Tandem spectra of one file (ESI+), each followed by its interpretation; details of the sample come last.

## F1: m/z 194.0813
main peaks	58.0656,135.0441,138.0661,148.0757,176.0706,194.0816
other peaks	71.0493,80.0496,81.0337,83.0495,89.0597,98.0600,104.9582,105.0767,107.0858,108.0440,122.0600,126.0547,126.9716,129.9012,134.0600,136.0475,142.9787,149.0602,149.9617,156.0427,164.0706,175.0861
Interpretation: Likely formula C10H11NO3 ([M+H]+, ion C10H12NO3+). RT 1.5 min.
Assigned peaks: 194.0816 precursor; 176.0706 C10H10NO2+ (H2O lost); 164.0706 C9H10NO2+ (CH2O lost); 149.0602 C9H9O2+ (CH3NO lost); 148.0757 C9H10NO+ (CH2O2 lost); 135.0441 C8H7O2+ (C2H5NO lost); 134.0600 C8H8NO+ (C2H4O2 lost); 126.0547 C6H8NO2+ (C4H4O lost); 122.0600 C7H8NO+ (C3H4O2 lost); 108.0440 C6H6NO+ (C4H6O2 lost); 107.0858 C8H11+ (C2HNO3 lost); 98.0600 C5H8NO+ (C5H4O2 lost); 89.0597 C4H9O2+; 83.0495 C5H7O+; 81.0337 C5H5O+; 80.0496 C5H6N+; 71.0493 C4H7O+; 58.0656 C3H8N+

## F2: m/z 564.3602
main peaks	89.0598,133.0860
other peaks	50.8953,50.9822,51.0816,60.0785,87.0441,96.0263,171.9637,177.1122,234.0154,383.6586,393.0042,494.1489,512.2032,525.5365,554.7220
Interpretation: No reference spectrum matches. No confident formula. Small ions: 133.0860 C6H13O3+, 89.0598 C4H9O2+, 87.0441 C4H7O2+. Commonly read as 133.0860 (polyethylene glycol unit), 89.0598 (polyethylene glycol unit), though other structures fit. RT 2.1 min.

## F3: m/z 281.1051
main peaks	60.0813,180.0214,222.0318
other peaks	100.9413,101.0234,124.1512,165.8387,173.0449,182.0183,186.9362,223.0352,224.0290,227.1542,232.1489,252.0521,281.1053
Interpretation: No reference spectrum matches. Ranked ion formulas (unconfirmed): C14H18ClN2O2+ (44% of fragment height). Losses from the precursor: C3H9N to 222.0318. Small ions: 101.0234 C4H5O3+, 60.0813 C3H10N+. RT 2.5 min.

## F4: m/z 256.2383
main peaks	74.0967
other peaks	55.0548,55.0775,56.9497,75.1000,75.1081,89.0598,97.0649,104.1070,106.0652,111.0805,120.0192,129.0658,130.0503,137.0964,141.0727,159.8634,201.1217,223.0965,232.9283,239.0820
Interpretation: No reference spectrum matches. Ranked ion formulas (unconfirmed): C14H30N3O+ (55% of fragment height). Small ions: 111.0805 C7H11O+, 74.0967 C4H12N+. RT 2.7 min.

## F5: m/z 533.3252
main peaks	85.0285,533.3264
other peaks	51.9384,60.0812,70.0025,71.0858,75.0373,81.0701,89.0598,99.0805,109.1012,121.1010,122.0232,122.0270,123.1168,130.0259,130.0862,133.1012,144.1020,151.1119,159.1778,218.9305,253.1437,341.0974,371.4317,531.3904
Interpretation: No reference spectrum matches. Ranked ion formulas (unconfirmed): C26H49N2O7S+ (84% of fragment height). Small ions: 151.1119 C10H15O+, 144.1020 C7H14NO2+, 133.1012 C10H13+, 130.0862 C6H12NO2+, 109.1012 C8H13+, 99.0805 C6H11O+, 89.0598 C4H9O2+, 85.0285 C4H5O2+, 81.0701 C6H9+, 71.0858 C5H11+, 60.0812 C3H10N+. Commonly read as 85.0285 (the acylcarnitine marker), though other structures fit. RT 3.1 min.

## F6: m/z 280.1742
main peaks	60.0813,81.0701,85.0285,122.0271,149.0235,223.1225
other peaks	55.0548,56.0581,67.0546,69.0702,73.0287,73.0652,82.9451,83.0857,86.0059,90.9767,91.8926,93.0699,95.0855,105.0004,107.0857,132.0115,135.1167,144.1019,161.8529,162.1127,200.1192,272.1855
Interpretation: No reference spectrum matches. No confident formula. Small ions: 162.1127 C7H16NO3+, 144.1019 C7H14NO2+, 135.1167 C10H15+, 107.0857 C8H11+, 95.0855 C7H11+, 93.0699 C7H9+, 83.0857 C6H11+, 81.0701 C6H9+, 73.0652 C4H9O+, 73.0287 C3H5O2+, 69.0702 C5H9+, 67.0546 C5H7+, 60.0813 C3H10N+. RT 3.2 min.

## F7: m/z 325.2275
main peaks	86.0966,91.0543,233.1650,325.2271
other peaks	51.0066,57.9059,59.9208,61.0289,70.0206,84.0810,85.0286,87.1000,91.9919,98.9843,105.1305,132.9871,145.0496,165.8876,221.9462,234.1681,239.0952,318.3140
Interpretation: Tentatively Denatonium, CC[N+](CC)(CC(=O)Nc1c(C)cccc1C)Cc1ccccc1 (C21H29N2O, [M]+). The call may need more than this one scan. RT 3.4 min.
Assigned peaks: 325.2271 precursor; 233.1650 C14H21N2O+ (C7H8 lost); 91.0543 C7H7+; 86.0966 C5H12N+; 84.0810 C5H10N+
Chance of each structure for C21H29N2O [M]+: 0.55 Denatonium, CC[N+](CC)(CC(=O)Nc1c(C)cccc1C)Cc1ccccc1; 0.45 something else

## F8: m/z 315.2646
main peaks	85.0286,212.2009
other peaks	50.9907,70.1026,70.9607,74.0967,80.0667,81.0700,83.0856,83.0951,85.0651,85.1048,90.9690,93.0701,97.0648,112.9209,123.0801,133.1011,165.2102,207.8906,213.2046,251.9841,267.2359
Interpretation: Likely formula C17H34N2O3 ([M+H]+, ion C17H35N2O3+). RT 3.6 min.
Assigned peaks: 212.2009 C13H26NO+; 133.1011 C10H13+; 123.0801 C8H11O+; 97.0648 C6H9O+; 93.0701 C7H9+; 85.0651 C5H9O+; 85.0286 C4H5O2+; 83.0856 C6H11+; 81.0700 C6H9+; 74.0967 C4H12N+
Chance of each structure for C17H34N2O3 [M+H]+: 0.29 2-[3-(decanoylamino)propyl-dimethylazaniumyl]acetate, CCCCCCCCCC(=O)NCCC[N+](C)(C)CC(=O)[O-]; 0.71 something else

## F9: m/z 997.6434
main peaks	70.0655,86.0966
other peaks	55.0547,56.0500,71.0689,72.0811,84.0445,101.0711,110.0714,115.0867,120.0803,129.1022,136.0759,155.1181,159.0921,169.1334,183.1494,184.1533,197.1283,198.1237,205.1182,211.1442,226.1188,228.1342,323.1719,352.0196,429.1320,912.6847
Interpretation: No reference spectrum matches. No confident formula. Small ions: 169.1334 C9H17N2O+, 115.0867 C5H11N2O+, 110.0714 C5H8N3+, 101.0711 C4H9N2O+, 86.0966 C5H12N+, 84.0445 C4H6NO+, 72.0811 C4H10N+, 70.0655 C4H8N+. Commonly read as 86.0966 (leucine or isoleucine immonium), 84.0445 (glutamate or glutamine fragment), 70.0655 (proline immonium), though other structures fit. RT 4.0 min.

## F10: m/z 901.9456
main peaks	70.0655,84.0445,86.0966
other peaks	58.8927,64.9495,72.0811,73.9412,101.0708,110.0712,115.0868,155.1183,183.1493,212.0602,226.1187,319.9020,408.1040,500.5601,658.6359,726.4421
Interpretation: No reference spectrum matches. No confident formula. Small ions: 155.1183 C8H15N2O+, 115.0868 C5H11N2O+, 110.0712 C5H8N3+, 101.0708 C4H9N2O+, 86.0966 C5H12N+, 84.0445 C4H6NO+, 72.0811 C4H10N+, 70.0655 C4H8N+. Commonly read as 86.0966 (leucine or isoleucine immonium), 84.0445 (glutamate or glutamine fragment), 70.0655 (proline immonium), though other structures fit. RT 4.1 min.

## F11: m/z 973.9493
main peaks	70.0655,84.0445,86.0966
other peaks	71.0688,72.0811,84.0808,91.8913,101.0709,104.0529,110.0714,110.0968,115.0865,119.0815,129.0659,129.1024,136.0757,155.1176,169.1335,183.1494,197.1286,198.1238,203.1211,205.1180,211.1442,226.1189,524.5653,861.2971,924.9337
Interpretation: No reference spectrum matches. No confident formula. Small ions: 169.1335 C9H17N2O+, 155.1176 C8H15N2O+, 129.1024 C6H13N2O+, 115.0865 C5H11N2O+, 110.0714 C5H8N3+, 101.0709 C4H9N2O+, 86.0966 C5H12N+, 84.0445 C4H6NO+, 72.0811 C4H10N+, 70.0655 C4H8N+. Commonly read as 86.0966 (leucine or isoleucine immonium), 84.0445 (glutamate or glutamine fragment), 70.0655 (proline immonium), though other structures fit. RT 4.3 min.

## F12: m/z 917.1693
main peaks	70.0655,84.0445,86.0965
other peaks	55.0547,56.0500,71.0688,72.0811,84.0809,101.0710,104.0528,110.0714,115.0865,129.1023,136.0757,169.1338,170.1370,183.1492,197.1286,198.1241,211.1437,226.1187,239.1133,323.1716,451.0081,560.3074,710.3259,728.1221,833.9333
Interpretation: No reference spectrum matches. No confident formula. Small ions: 129.1023 C6H13N2O+, 115.0865 C5H11N2O+, 110.0714 C5H8N3+, 101.0710 C4H9N2O+, 86.0965 C5H12N+, 84.0809 C5H10N+, 84.0445 C4H6NO+, 72.0811 C4H10N+, 70.0655 C4H8N+. Commonly read as 86.0965 (leucine or isoleucine immonium), 84.0445 (glutamate or glutamine fragment), 70.0655 (proline immonium), though other structures fit. RT 4.3 min.

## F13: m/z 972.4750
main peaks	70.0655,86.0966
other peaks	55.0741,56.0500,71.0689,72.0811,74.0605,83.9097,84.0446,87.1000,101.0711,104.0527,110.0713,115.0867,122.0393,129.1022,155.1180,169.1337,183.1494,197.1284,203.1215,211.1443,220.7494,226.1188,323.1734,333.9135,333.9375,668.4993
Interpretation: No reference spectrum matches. No confident formula. Small ions: 169.1337 C9H17N2O+, 155.1180 C8H15N2O+, 129.1022 C6H13N2O+, 115.0867 C5H11N2O+, 110.0713 C5H8N3+, 101.0711 C4H9N2O+, 86.0966 C5H12N+, 84.0446 C4H6NO+, 72.0811 C4H10N+, 70.0655 C4H8N+. Commonly read as 86.0966 (leucine or isoleucine immonium), 84.0446 (glutamate or glutamine fragment), 70.0655 (proline immonium), though other structures fit. RT 4.7 min.

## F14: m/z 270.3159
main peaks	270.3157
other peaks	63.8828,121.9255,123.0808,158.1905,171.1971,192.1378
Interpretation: Best ion formula, uncertain: C18H40N+. RT 4.7 min.
Assigned peaks: 270.3157 precursor; 158.1905 C10H24N+

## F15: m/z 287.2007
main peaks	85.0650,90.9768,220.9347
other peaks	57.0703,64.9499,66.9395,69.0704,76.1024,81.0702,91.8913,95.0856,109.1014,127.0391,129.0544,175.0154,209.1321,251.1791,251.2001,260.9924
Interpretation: Best ion formula, uncertain: C19H27O2+. The call may need more than this one scan. Much of the strong signal is not assigned to this ion. RT 5.1 min.

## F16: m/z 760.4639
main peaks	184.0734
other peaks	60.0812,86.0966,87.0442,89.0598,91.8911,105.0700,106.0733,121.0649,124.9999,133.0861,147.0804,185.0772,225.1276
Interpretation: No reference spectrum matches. No confident formula. Small ions: 105.0700 C8H9+, 89.0598 C4H9O2+, 86.0966 C5H12N+. RT 5.4 min.

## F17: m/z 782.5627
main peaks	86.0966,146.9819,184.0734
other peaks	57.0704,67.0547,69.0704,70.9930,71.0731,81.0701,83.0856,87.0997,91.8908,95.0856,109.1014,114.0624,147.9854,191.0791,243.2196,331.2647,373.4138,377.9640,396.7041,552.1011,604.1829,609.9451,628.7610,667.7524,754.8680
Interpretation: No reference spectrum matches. No confident formula. Small ions: 109.1014 C8H13+, 95.0856 C7H11+, 86.0966 C5H12N+, 83.0856 C6H11+, 81.0701 C6H9+, 69.0704 C5H9+, 67.0547 C5H7+. RT 6.8 min.

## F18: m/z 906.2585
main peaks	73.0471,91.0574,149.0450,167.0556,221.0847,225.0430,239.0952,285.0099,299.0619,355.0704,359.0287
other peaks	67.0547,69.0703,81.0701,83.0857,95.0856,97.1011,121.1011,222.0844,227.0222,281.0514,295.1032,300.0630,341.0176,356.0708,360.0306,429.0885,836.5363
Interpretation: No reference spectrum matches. No confident formula. Small ions: 149.0450 C5H9O5+, 121.1011 C9H13+, 97.1011 C7H13+, 95.0856 C7H11+, 83.0857 C6H11+, 81.0701 C6H9+, 69.0703 C5H9+, 67.0547 C5H7+. RT 7.0 min.

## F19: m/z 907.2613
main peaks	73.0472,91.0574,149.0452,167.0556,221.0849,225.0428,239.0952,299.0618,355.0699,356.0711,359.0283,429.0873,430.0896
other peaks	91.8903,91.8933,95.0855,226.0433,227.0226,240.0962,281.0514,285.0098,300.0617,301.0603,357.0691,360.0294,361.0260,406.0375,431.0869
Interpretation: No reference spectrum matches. No confident formula. Small ions: 95.0855 C7H11+. RT 7.1 min.

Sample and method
Organism: Homo sapiens
MS platform: Q Exactive
Study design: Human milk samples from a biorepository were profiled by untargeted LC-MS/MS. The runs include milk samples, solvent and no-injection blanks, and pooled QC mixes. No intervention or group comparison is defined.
Material: human milk
Tags: Human milk, Breastmilk
Repository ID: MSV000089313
